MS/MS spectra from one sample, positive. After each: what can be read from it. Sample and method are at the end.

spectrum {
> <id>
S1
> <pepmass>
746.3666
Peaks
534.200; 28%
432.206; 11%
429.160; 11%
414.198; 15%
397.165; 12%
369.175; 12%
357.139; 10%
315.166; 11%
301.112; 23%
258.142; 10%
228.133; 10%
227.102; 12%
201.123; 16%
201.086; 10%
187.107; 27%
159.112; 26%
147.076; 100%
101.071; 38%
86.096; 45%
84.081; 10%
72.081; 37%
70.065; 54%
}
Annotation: Low-mass fragments fit 147.076 C5H11N2O3+, 101.071 C4H9N2O+, 86.096 C5H12N+, 84.081 C5H10N+, 72.081 C4H10N+, 70.065 C4H8N+. Often a marker: 86.096 (leucine or isoleucine immonium), 70.065 (proline immonium); isomers are possible. Formula: undetermined. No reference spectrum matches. RT 8.2 min.

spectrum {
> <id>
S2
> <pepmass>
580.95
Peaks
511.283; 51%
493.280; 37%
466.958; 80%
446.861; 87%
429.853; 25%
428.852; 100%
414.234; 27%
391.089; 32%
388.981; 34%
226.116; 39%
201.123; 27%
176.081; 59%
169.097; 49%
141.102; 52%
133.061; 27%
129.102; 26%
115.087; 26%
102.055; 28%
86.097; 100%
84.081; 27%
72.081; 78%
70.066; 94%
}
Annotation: Low-mass fragments fit 129.102 C6H13N2O+, 115.087 C5H11N2O+, 102.055 C4H8NO2+, 86.097 C5H12N+, 84.081 C5H10N+, 72.081 C4H10N+, 70.066 C4H8N+. Often a marker: 86.097 (leucine or isoleucine immonium), 84.081 (lysine or pipecolate immonium), 70.066 (proline immonium); isomers are possible. Formula: undetermined. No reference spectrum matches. RT 8.2 min.

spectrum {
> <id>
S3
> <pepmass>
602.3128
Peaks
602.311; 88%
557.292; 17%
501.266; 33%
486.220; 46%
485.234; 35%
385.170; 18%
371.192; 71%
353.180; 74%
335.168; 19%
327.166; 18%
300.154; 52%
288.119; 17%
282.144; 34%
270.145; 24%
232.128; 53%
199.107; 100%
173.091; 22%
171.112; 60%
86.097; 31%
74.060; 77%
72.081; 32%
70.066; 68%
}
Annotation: Low-mass fragments fit 86.097 C5H12N+, 74.060 C3H8NO+, 72.081 C4H10N+, 70.066 C4H8N+. Often a marker: 86.097 (leucine or isoleucine immonium), 70.066 (proline immonium); isomers are possible. Formula: undetermined. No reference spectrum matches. RT 8.2 min.

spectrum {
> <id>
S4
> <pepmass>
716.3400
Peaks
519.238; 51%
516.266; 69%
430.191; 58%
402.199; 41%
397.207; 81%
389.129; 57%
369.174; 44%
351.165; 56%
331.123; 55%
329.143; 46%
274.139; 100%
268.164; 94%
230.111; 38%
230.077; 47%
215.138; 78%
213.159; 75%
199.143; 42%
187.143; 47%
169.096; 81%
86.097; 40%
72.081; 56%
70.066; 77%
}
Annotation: Low-mass fragments fit 86.097 C5H12N+, 72.081 C4H10N+, 70.066 C4H8N+. Often a marker: 86.097 (leucine or isoleucine immonium), 70.066 (proline immonium); isomers are possible. Formula: undetermined. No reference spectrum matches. RT 8.2 min.

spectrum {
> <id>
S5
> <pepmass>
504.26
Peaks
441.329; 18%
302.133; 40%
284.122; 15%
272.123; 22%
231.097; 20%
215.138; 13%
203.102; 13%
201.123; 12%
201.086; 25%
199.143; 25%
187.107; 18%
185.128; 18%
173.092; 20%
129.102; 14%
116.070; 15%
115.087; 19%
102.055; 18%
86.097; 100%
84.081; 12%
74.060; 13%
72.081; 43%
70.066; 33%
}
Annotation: Low-mass fragments fit 173.092 C7H13N2O3+, 129.102 C6H13N2O+, 116.070 C5H10NO2+, 115.087 C5H11N2O+, 102.055 C4H8NO2+, 86.097 C5H12N+, 84.081 C5H10N+, 74.060 C3H8NO+, 72.081 C4H10N+, 70.066 C4H8N+. Often a marker: 86.097 (leucine or isoleucine immonium), 70.066 (proline immonium); isomers are possible. Formula: undetermined. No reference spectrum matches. RT 8.2 min.

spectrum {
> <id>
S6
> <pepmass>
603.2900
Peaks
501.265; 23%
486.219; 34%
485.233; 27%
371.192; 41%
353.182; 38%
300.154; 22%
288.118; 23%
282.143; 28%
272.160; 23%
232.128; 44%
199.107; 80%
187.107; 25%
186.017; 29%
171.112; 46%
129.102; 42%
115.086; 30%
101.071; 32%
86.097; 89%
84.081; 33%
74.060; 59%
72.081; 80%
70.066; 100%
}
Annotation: Low-mass fragments fit 129.102 C6H13N2O+, 115.086 C5H11N2O+, 101.071 C4H9N2O+, 86.097 C5H12N+, 84.081 C5H10N+, 74.060 C3H8NO+, 72.081 C4H10N+, 70.066 C4H8N+. Often a marker: 86.097 (leucine or isoleucine immonium), 84.081 (lysine or pipecolate immonium), 70.066 (proline immonium); isomers are possible. Formula: undetermined. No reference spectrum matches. RT 8.2 min.

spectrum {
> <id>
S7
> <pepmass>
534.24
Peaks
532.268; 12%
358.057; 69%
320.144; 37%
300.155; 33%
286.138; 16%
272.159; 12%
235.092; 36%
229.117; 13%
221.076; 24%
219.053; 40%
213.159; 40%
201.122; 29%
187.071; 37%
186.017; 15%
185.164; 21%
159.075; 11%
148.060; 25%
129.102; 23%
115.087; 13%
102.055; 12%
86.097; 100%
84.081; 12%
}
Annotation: Low-mass fragments fit 129.102 C6H13N2O+, 115.087 C5H11N2O+, 102.055 C4H8NO2+, 86.097 C5H12N+, 84.081 C5H10N+. Often a marker: 86.097 (leucine or isoleucine immonium); isomers are possible. Formula: undetermined. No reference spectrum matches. RT 8.2 min.

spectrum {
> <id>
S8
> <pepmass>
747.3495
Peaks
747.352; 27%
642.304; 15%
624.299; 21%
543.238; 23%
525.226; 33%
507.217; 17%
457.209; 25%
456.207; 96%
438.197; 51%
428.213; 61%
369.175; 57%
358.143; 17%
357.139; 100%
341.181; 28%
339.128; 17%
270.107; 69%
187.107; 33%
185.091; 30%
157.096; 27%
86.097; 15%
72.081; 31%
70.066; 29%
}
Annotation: Low-mass fragments fit 86.097 C5H12N+, 72.081 C4H10N+, 70.066 C4H8N+. Often a marker: 86.097 (leucine or isoleucine immonium), 70.066 (proline immonium); isomers are possible. Formula: undetermined. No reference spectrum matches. RT 8.3 min.

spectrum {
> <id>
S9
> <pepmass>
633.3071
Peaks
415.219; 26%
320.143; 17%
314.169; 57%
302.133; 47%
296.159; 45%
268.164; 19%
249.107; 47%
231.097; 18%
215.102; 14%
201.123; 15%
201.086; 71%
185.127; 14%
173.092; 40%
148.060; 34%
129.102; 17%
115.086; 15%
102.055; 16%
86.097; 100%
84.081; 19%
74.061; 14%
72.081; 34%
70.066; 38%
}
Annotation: Low-mass fragments fit 173.092 C7H13N2O3+, 115.086 C5H11N2O+, 102.055 C4H8NO2+, 86.097 C5H12N+, 84.081 C5H10N+, 74.061 C3H8NO+, 72.081 C4H10N+, 70.066 C4H8N+. Often a marker: 86.097 (leucine or isoleucine immonium), 84.081 (lysine or pipecolate immonium), 70.066 (proline immonium); isomers are possible. Formula: undetermined. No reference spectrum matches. RT 8.3 min.

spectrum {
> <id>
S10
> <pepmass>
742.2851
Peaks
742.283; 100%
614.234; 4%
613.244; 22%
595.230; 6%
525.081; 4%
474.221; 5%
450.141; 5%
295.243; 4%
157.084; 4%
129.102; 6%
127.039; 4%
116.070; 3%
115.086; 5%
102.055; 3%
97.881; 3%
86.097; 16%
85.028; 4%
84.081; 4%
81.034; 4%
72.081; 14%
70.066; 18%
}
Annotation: Low-mass fragments fit 129.102 C6H13N2O+, 127.039 C6H7O3+, 116.070 C5H10NO2+, 115.086 C5H11N2O+, 102.055 C4H8NO2+, 86.097 C5H12N+, 85.028 C4H5O2+, 84.081 C5H10N+, 81.034 C5H5O+, 72.081 C4H10N+, 70.066 C4H8N+. Often a marker: 86.097 (leucine or isoleucine immonium), 84.081 (lysine or pipecolate immonium), 70.066 (proline immonium); isomers are possible. Formula: undetermined. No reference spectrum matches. RT 8.3 min.

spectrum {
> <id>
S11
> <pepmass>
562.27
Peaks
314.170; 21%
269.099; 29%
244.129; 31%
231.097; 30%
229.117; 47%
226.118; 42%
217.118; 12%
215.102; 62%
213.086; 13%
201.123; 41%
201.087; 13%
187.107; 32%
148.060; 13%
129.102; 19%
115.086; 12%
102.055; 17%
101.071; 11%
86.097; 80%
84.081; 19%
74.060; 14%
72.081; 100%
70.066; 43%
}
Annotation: Low-mass fragments fit 129.102 C6H13N2O+, 115.086 C5H11N2O+, 102.055 C4H8NO2+, 101.071 C4H9N2O+, 86.097 C5H12N+, 84.081 C5H10N+, 74.060 C3H8NO+, 72.081 C4H10N+, 70.066 C4H8N+. Often a marker: 86.097 (leucine or isoleucine immonium), 84.081 (lysine or pipecolate immonium), 70.066 (proline immonium); isomers are possible. Formula: undetermined. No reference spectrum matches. RT 8.3 min.

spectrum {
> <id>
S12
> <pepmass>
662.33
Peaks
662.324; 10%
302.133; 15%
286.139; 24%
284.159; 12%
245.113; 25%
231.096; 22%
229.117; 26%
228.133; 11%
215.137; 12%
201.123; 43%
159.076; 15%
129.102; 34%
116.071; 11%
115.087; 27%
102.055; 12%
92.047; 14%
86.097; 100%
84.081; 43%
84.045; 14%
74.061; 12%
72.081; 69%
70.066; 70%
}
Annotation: Low-mass fragments fit 159.076 C6H11N2O3+, 116.071 C5H10NO2+, 115.087 C5H11N2O+, 102.055 C4H8NO2+, 86.097 C5H12N+, 84.081 C5H10N+, 84.045 C4H6NO+, 74.061 C3H8NO+, 72.081 C4H10N+, 70.066 C4H8N+. Often a marker: 86.097 (leucine or isoleucine immonium), 84.081 (lysine or pipecolate immonium), 70.066 (proline immonium); isomers are possible. Formula: undetermined. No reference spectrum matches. RT 8.3 min.

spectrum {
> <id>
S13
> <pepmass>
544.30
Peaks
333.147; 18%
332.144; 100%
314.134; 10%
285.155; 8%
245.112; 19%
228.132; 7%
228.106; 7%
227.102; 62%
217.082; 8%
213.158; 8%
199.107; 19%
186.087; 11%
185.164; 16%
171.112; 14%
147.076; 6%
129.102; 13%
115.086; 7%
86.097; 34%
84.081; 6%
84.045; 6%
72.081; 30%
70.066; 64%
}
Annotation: Low-mass fragments fit 147.076 C5H11N2O3+, 129.102 C6H13N2O+, 115.086 C5H11N2O+, 86.097 C5H12N+, 84.081 C5H10N+, 84.045 C4H6NO+, 72.081 C4H10N+, 70.066 C4H8N+. Often a marker: 86.097 (leucine or isoleucine immonium), 70.066 (proline immonium); isomers are possible. Formula: undetermined. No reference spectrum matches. RT 8.3 min.

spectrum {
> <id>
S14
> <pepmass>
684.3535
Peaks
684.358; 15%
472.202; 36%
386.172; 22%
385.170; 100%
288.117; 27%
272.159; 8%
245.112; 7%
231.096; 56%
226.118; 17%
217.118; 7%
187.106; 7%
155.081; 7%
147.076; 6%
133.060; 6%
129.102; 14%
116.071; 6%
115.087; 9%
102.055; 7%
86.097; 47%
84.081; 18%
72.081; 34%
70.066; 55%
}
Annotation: Low-mass fragments fit 147.076 C5H11N2O3+, 116.071 C5H10NO2+, 115.087 C5H11N2O+, 102.055 C4H8NO2+, 86.097 C5H12N+, 84.081 C5H10N+, 72.081 C4H10N+, 70.066 C4H8N+. Often a marker: 86.097 (leucine or isoleucine immonium), 84.081 (lysine or pipecolate immonium), 70.066 (proline immonium); isomers are possible. Formula: undetermined. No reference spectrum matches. RT 8.3 min.

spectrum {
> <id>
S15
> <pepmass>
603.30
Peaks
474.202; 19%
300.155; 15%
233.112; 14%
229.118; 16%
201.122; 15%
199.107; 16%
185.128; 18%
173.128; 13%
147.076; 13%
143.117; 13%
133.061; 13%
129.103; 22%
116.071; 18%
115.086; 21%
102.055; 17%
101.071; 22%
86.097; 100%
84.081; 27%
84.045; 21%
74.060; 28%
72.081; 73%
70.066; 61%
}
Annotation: Low-mass fragments fit 129.103 C6H13N2O+, 116.071 C5H10NO2+, 115.086 C5H11N2O+, 102.055 C4H8NO2+, 101.071 C4H9N2O+, 86.097 C5H12N+, 84.081 C5H10N+, 84.045 C4H6NO+, 74.060 C3H8NO+, 72.081 C4H10N+, 70.066 C4H8N+. Often a marker: 86.097 (leucine or isoleucine immonium), 84.081 (lysine or pipecolate immonium), 84.045 (glutamate or glutamine fragment); isomers are possible. Formula: undetermined. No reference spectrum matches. RT 8.3 min.

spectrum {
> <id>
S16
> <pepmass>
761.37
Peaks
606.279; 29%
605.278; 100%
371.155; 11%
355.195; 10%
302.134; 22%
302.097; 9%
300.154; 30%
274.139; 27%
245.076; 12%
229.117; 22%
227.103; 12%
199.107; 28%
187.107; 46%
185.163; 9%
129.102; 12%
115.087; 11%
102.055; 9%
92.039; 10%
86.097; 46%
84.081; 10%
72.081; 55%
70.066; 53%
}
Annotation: Low-mass fragments fit 115.087 C5H11N2O+, 102.055 C4H8NO2+, 86.097 C5H12N+, 84.081 C5H10N+, 72.081 C4H10N+, 70.066 C4H8N+. Often a marker: 86.097 (leucine or isoleucine immonium), 70.066 (proline immonium); isomers are possible. Formula: undetermined. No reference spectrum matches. RT 8.4 min.

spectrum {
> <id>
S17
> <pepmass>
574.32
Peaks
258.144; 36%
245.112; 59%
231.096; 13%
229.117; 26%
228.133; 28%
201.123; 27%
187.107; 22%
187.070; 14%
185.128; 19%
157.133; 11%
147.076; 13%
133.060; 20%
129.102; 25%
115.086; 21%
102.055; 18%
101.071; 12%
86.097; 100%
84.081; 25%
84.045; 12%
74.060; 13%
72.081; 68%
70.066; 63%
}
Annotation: Low-mass fragments fit 147.076 C5H11N2O3+, 129.102 C6H13N2O+, 115.086 C5H11N2O+, 102.055 C4H8NO2+, 101.071 C4H9N2O+, 86.097 C5H12N+, 84.081 C5H10N+, 84.045 C4H6NO+, 74.060 C3H8NO+, 72.081 C4H10N+, 70.066 C4H8N+. Often a marker: 86.097 (leucine or isoleucine immonium), 84.081 (lysine or pipecolate immonium), 70.066 (proline immonium); isomers are possible. Formula: undetermined. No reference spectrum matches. RT 8.4 min.

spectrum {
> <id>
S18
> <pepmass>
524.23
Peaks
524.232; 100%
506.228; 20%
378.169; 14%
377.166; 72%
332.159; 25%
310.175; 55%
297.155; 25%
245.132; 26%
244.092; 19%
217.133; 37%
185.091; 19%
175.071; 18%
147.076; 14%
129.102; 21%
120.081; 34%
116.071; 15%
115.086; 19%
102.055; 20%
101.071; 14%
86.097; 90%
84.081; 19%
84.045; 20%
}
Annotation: Low-mass fragments fit 147.076 C5H11N2O3+, 120.081 C8H10N+, 116.071 C5H10NO2+, 115.086 C5H11N2O+, 102.055 C4H8NO2+, 101.071 C4H9N2O+, 86.097 C5H12N+, 84.081 C5H10N+, 84.045 C4H6NO+. Often a marker: 120.081 (phenylalanine immonium), 86.097 (leucine or isoleucine immonium), 84.081 (lysine or pipecolate immonium); isomers are possible. Formula: undetermined. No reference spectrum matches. RT 8.4 min.

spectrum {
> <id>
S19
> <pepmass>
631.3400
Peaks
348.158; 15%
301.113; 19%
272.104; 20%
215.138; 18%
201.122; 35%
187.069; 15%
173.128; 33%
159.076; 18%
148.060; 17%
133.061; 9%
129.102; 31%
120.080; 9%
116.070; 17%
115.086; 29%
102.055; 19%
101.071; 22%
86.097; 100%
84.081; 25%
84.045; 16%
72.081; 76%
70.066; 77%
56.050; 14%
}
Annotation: Low-mass fragments fit 159.076 C6H11N2O3+, 120.080 C8H10N+, 116.070 C5H10NO2+, 115.086 C5H11N2O+, 102.055 C4H8NO2+, 101.071 C4H9N2O+, 86.097 C5H12N+, 84.081 C5H10N+, 84.045 C4H6NO+, 72.081 C4H10N+, 70.066 C4H8N+, 56.050 C3H6N+. Often a marker: 86.097 (leucine or isoleucine immonium), 84.081 (lysine or pipecolate immonium), 84.045 (glutamate or glutamine fragment); isomers are possible. Formula: undetermined. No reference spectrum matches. RT 8.4 min.

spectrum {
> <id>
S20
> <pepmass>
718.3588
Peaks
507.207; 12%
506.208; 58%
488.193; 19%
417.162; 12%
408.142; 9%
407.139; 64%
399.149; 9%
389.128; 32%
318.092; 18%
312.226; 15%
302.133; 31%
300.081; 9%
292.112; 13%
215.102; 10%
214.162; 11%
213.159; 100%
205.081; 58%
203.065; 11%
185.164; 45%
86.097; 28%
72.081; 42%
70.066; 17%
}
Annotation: Low-mass fragments fit 86.097 C5H12N+, 72.081 C4H10N+, 70.066 C4H8N+. Often a marker: 86.097 (leucine or isoleucine immonium), 70.066 (proline immonium); isomers are possible. Formula: undetermined. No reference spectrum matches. RT 8.4 min.

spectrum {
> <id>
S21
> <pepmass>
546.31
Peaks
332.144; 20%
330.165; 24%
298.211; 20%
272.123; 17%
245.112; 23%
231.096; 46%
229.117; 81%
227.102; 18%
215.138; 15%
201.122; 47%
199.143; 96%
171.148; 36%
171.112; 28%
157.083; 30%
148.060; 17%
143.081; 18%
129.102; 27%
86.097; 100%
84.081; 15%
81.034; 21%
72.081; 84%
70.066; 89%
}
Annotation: Low-mass fragments fit 143.081 C6H11N2O2+, 129.102 C6H13N2O+, 86.097 C5H12N+, 84.081 C5H10N+, 81.034 C5H5O+, 72.081 C4H10N+, 70.066 C4H8N+. Often a marker: 86.097 (leucine or isoleucine immonium), 84.081 (lysine or pipecolate immonium), 70.066 (proline immonium); isomers are possible. Formula: undetermined. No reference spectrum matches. RT 8.4 min.

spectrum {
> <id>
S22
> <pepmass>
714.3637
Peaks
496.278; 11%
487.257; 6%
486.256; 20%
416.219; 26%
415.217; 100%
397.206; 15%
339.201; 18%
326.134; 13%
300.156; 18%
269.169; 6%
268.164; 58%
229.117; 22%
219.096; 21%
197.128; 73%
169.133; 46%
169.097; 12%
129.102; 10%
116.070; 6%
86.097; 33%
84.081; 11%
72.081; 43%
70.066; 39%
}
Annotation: Low-mass fragments fit 169.097 C8H13N2O2+, 129.102 C6H13N2O+, 116.070 C5H10NO2+, 86.097 C5H12N+, 84.081 C5H10N+, 72.081 C4H10N+, 70.066 C4H8N+. Often a marker: 86.097 (leucine or isoleucine immonium), 70.066 (proline immonium); isomers are possible. Formula: undetermined. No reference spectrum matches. RT 8.4 min.

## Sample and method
Organism: Nostoc punctiforme
MS platform: Q Exactive
Preparation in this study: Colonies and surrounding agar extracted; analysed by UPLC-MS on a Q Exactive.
Run details: extract: agar surrounding colonies; strain: ATCC 29133 (PCC 73102); genotype: pks2 knockout
Dataset: Nostoc punctiforme ATCC 29133
Repository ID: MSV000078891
